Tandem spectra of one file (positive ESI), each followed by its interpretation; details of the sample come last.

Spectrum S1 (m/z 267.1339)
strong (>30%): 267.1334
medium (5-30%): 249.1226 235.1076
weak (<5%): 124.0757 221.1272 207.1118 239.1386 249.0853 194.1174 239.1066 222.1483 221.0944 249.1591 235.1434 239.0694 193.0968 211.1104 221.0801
Composition C13H19N2O4+; not identified further. Another ion of the same compound would help confirm this. RT 3.9 min.

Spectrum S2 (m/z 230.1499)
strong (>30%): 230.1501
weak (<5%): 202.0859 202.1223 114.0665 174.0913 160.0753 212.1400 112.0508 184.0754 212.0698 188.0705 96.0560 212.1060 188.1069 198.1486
Precursor loses H2O to 212.1400. Small ions: 114.0665 C4H8N3O+, 112.0508 C4H6N3O+, 96.0560 C4H6N3+. RT 4.1 min.

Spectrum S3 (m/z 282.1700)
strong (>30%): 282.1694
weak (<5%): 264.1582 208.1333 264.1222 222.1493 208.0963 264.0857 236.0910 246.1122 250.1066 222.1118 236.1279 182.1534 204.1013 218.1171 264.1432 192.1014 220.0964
Ion formula probably C15H24NO4+. This scan alone may not settle the call. RT 3.9 min.

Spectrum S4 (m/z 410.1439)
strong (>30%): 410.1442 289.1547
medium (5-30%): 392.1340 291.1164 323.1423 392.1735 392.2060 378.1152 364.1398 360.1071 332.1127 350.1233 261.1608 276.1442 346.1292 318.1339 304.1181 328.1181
Precursor loses H2O to 392.1340, CH2O2 to 364.1398. RT 5.8 min.

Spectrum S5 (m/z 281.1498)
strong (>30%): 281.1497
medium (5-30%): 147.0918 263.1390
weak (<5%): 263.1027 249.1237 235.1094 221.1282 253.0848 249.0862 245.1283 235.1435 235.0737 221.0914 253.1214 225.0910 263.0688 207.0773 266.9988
Ion formula probably C14H21N2O4+. Confidence 0.81. RT 4.4 min.
Annotated peaks: 147.0918 C9H11N2+; 207.0773 C10H11N2O3+ loss of C4H10O; 235.1094 C12H15N2O3+ loss of C2H6O; 245.1283 C14H17N2O2+ loss of 2 H2O; 249.1237 C13H17N2O3+ loss of CH4O; 263.1390 C14H19N2O3+ loss of H2O; 281.1497 C14H21N2O4+ (precursor)

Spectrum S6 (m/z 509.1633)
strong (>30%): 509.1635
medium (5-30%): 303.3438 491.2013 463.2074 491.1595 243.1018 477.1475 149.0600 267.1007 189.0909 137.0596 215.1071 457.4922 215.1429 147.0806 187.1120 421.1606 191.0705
Ion formula probably C22H30NaO12+. Confidence 0.59. RT 7.0 min.
Annotated peaks: 137.0596 C8H9O2+; 147.0806 C10H11O+; 149.0600 C9H9O2+; 187.1120 C13H15O+; 189.0909 C12H13O2+; 191.0705 C11H11O3+; 215.1071 C14H15O2+; 215.1429 C15H19O+; 243.1018 C15H15O3+; 267.1007 C15H16NaO3+; 509.1635 C22H30NaO12+ (precursor)

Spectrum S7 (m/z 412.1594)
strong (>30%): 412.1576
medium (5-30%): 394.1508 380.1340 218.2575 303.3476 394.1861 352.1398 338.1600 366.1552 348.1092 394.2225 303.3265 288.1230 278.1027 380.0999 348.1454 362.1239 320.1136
Precursor loses H2O to 394.1508, CH4O to 380.1340, C2H4O2 to 352.1398, C2H2O3 to 338.1600. RT 6.2 min.

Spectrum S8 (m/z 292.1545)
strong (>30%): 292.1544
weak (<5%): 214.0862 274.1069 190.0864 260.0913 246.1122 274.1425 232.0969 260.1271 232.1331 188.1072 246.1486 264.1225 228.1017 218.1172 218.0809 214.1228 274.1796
Composition C16H22NO4+; not identified further. RT 5.2 min.

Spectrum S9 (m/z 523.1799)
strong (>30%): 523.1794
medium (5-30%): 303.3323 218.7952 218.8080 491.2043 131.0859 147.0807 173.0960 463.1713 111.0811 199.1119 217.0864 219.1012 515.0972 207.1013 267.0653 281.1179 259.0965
Small ions: 131.0859 C10H11+, 111.0811 C7H11O+. RT 7.5 min.

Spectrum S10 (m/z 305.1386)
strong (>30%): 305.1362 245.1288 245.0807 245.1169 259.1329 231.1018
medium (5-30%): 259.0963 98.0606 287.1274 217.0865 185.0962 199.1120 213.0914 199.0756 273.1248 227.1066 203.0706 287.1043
Composition C17H21O5+; not identified further. Confidence 1.00. RT 6.7 min.
Annotated peaks: 185.0962 C13H13O+; 199.0756 C13H11O2+; 199.1120 C14H15O+; 203.0706 C12H11O3+; 213.0914 C14H13O2+ loss of C3H8O3; 217.0865 C13H13O3+ loss of C4H8O2; 227.1066 C15H15O2+ loss of C2H6O3; 231.1018 C14H15O3+ loss of C3H6O2; 245.0807 C14H13O4+ loss of C3H8O; 259.0963 C15H15O4+ loss of C2H6O; 259.1329 C16H19O3+ loss of CH2O2; 305.1362 C17H21O5+ (precursor)

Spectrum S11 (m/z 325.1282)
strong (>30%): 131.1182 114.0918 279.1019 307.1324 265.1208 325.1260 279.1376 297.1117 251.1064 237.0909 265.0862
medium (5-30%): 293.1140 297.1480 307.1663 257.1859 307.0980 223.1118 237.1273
Ion formula probably C16H21O7+. Another ion of the same compound would help confirm this. RT 6.1 min.

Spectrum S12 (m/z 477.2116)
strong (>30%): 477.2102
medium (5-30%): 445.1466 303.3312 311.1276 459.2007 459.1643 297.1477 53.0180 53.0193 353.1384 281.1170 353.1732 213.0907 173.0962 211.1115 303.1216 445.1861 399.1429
Ion formula probably C25H33O9+. RT 8.9 min.

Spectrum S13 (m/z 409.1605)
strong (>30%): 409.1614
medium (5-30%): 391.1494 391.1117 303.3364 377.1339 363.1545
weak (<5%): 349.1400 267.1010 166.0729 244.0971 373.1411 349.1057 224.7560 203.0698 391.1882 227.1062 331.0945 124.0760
Precursor loses 2 H2O to 373.1411, C2H4O2 to 349.1400. Small ions: 166.0729 C6H8N5O+, 124.0760 C7H10NO+. RT 4.0 min.

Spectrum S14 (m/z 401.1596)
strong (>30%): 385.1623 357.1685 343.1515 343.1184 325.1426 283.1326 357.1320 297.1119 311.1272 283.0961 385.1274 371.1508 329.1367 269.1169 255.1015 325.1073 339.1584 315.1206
Composition C22H25O7+; not identified further. Another ion of the same compound would help confirm this. Confidence 0.91. RT 8.3 min.
Annotated peaks: 255.1015 C16H15O3+; 297.1119 C18H17O4+; 325.1073 C19H17O5+ loss of C3H8O2; 343.1184 C19H19O6+ loss of C3H6O; 371.1508 C21H23O6+ loss of CH2O

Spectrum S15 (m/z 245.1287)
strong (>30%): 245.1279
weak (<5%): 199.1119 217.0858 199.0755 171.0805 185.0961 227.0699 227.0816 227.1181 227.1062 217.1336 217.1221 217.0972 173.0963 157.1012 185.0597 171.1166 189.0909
Precursor loses H2O to 227.1181, CO to 217.1336, C2H4 to 217.0972. Small ions: 157.1012 C12H13+. RT 4.9 min.

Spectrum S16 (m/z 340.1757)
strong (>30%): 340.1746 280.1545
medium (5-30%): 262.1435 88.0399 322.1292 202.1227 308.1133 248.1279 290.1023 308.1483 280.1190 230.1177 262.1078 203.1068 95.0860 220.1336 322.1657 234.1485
Precursor loses H2O to 322.1657, C2H4O2 to 280.1545. Small ions: 95.0860 C7H11+, 88.0399 C3H6NO2+. RT 6.6 min.

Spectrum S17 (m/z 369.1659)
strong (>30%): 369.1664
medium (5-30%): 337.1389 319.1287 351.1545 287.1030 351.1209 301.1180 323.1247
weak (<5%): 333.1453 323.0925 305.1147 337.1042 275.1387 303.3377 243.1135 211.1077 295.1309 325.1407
C17H25N2O7+; most likely C17H24N2O7 as [M+H]+. No structure assigned. RT 4.0 min.

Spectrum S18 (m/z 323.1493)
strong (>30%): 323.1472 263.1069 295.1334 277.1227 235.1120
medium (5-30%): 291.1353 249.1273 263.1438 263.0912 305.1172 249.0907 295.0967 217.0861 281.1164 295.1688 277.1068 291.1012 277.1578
Ion formula probably C17H23O6+. Another ion of the same compound would help confirm this. RT 7.5 min.

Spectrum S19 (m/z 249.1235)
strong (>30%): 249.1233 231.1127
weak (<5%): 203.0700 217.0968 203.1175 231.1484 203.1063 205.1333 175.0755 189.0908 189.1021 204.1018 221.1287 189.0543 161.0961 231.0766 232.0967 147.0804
C13H17N2O3+; most likely C13H16N2O3 as [M+H]+. No structure assigned. Confidence 0.74. RT 4.7 min.
Annotated peaks: 147.0804 C10H11O+; 161.0961 C11H13O+ loss of C2H4N2O2; 175.0755 C11H11O2+ loss of C2H6N2O; 189.0908 C12H13O2+ loss of CH4N2O; 189.1021 C11H13N2O+ loss of C2H4O2; 204.1018 C12H14NO2+ loss of CH3NO; 221.1287 C12H17N2O2+ loss of CO; 231.1127 C13H15N2O2+ loss of H2O; 232.0967 C13H14NO3+ loss of NH3; 249.1233 C13H17N2O3+ (precursor)

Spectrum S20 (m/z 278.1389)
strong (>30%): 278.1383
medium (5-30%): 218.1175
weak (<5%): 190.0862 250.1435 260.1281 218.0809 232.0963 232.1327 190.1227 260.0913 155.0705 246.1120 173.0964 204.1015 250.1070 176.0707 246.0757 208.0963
Ion formula probably C15H20NO4+. Confidence 0.87. RT 4.7 min.
Annotated peaks: 155.0705 C8H11O3+; 173.0964 C12H13O+; 176.0707 C10H10NO2+; 190.0862 C11H12NO2+ loss of C4H8O2; 190.1227 C12H16NO+ loss of C3H4O3; 218.1175 C13H16NO2+ loss of C2H4O2; 260.1281 C15H18NO3+ loss of H2O; 278.1383 C15H20NO4+ (precursor)

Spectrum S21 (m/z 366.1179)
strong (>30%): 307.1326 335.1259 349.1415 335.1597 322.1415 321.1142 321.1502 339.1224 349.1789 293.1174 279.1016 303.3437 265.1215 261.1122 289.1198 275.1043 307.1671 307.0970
Probably not a sample metabolite as such: calcium adduct ion, CaC17H26O4S+. Confidence 0.60. RT 6.3 min.

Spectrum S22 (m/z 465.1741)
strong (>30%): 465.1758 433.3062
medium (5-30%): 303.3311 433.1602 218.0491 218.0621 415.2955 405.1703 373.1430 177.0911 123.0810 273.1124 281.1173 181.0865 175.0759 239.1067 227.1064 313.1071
Small ions: 123.0810 C8H11O+. RT 7.3 min.

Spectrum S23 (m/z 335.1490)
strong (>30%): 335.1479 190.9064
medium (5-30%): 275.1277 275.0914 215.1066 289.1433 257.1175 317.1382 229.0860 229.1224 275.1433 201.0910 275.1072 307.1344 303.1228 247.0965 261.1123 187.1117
Precursor loses CH4O to 303.1228, CH2O2 to 289.1433, C2H4O2 to 275.1277. RT 8.6 min.

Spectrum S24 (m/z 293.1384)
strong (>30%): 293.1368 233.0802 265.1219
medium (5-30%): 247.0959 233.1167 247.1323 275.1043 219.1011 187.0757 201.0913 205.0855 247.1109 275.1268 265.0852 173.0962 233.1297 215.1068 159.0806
Composition C16H21O5+; not identified further. This scan alone may not settle the call. RT 6.7 min.

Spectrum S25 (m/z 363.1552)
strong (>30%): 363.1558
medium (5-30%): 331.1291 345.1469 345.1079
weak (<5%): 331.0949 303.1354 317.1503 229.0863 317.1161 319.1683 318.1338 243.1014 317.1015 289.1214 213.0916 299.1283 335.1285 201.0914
Composition C18H23N2O6+; not identified further. This scan alone may not settle the call. Confidence 0.95. RT 5.4 min.
Annotated peaks: 201.0914 C13H13O2+; 213.0916 C14H13O2+; 229.0863 C14H13O3+; 243.1014 C15H15O3+; 303.1354 C16H19N2O4+ loss of C2H4O2; 317.1503 C17H21N2O4+ loss of CH2O2; 318.1338 C17H20NO5+ loss of CH3NO; 331.1291 C17H19N2O5+ loss of CH4O; 345.1469 C18H21N2O5+ loss of H2O; 363.1558 C18H23N2O6+ (precursor)

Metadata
Listed for the study as a whole: Synechococcus, environmental samples
MS platform: Orbitrap QExactive HF
Preparation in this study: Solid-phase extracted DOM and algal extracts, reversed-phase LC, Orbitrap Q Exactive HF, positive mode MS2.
Sample metadata: material: marine DOM
Data set: DOM Interlab-LCMS 2021 - lab15
